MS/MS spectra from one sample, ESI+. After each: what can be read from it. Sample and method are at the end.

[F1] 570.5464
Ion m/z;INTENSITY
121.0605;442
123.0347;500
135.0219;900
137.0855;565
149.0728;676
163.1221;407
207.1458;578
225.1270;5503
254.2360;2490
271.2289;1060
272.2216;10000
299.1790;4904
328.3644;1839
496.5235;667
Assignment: Best ion formula, uncertain: C35H72NO4+. A better scan would help confirm this. It comes off at 1362 s.

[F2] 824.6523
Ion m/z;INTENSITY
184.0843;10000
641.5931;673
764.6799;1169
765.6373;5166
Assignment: Best ion formula, uncertain: C48H91NO7P+. A better scan would help confirm this. It comes off at 1364 s.

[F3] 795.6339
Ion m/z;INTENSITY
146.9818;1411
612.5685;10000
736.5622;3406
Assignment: Likely formula C44H89N2O6P ([M+Na]+, ion C44H89N2NaO6P+). Class: Sphingolipids. Estimated probability 0.76. It comes off at 1366 s.
Peak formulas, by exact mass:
- 736.5622 C41H80NNaO6P+ loss of C3H9N
- 612.5685 C39H75NNaO2+
- 146.9818 C2H5NaO4P+

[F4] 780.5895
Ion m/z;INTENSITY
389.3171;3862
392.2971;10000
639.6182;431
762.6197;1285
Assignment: Best ion formula, uncertain: C45H83NO7P+. It comes off at 1369 s.

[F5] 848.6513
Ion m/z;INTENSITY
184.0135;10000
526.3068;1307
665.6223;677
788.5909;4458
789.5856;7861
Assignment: Composition C50H91NO7P+; not identified further. A better scan would help confirm this. It comes off at 1371 s.

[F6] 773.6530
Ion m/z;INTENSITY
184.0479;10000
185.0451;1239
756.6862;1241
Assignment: Best ion formula, uncertain: C44H90N2O6P+. A better scan would help confirm this. It comes off at 1373 s.

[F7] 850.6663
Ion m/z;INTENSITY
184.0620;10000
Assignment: Best ion formula, uncertain: C50H93NO7P+. A better scan would help confirm this. It comes off at 1378 s.

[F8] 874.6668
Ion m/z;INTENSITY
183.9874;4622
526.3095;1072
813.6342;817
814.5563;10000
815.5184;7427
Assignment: Best ion formula, uncertain: C52H93NO7P+. A better scan would help confirm this. Some main peaks are unassigned, so the spectrum may be mixed. It comes off at 1379 s.

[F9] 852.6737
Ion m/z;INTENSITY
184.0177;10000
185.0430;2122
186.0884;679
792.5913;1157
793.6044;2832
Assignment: Best ion formula, uncertain: C50H93NO7P+. What was isolated is the M+2 isotope of that ion. It comes off at 1380 s.

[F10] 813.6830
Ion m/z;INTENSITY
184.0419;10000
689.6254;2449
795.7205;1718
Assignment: Composition C47H94N2O6P+; not identified further. A better scan would help confirm this. It comes off at 1381 s.

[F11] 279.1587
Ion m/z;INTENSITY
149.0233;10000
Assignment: Likely formula C16H22O4 ([M+H]+, ion C16H23O4+). Class: Benzene and substituted derivatives. Estimated probability 0.82. It comes off at 1381 s.
Peak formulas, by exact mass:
- 149.0233 C8H5O3+
Candidates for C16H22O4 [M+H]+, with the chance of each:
- Dibutyl phthalate, CCCCOC(=O)c1ccccc1C(=O)OCCCC, p=0.29
- Diisobutyl phthalate, CC(C)COC(=O)c1ccccc1C(=O)OCC(C)C, p=0.08
- Octyl hydrogen phthalate, CCCCCCCCOC(=O)c1ccccc1C(=O)O, p=0.05
- other, p=0.58

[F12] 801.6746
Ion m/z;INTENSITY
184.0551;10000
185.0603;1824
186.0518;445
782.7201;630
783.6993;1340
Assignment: Best ion formula, uncertain: C46H92N2O6P+. What was isolated is the M+2 isotope of that ion. It comes off at 1383 s.

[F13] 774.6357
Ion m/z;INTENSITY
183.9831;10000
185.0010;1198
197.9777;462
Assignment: Best ion formula, uncertain: C44H89NO7P+. A better scan would help confirm this. Some main peaks are unassigned, so the spectrum may be mixed. It comes off at 1384 s.

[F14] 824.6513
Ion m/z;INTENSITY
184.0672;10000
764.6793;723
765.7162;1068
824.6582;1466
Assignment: Best ion formula, uncertain: C48H91NO7P+. Some main peaks are unassigned, so the spectrum may be mixed. It comes off at 1385 s.

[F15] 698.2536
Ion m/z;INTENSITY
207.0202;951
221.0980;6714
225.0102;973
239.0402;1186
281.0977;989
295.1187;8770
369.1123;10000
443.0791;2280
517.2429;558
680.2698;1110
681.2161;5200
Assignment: Reads as siloxane background ion. A better scan would help confirm this. Estimated probability 0.93. It comes off at 1390 s.

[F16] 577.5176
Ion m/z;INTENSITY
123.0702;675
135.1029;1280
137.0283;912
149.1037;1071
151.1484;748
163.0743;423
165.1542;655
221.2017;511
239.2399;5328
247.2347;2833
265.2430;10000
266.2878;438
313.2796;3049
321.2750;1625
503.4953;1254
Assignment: Best ion formula, uncertain: C37H69O4+. Some main peaks are unassigned, so the spectrum may be mixed. It comes off at 1398 s.

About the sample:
Instrument: LTQ Velos ETD
Run type: pooled QC
Method: LC-MS/MS lipidomics positive mode
Title: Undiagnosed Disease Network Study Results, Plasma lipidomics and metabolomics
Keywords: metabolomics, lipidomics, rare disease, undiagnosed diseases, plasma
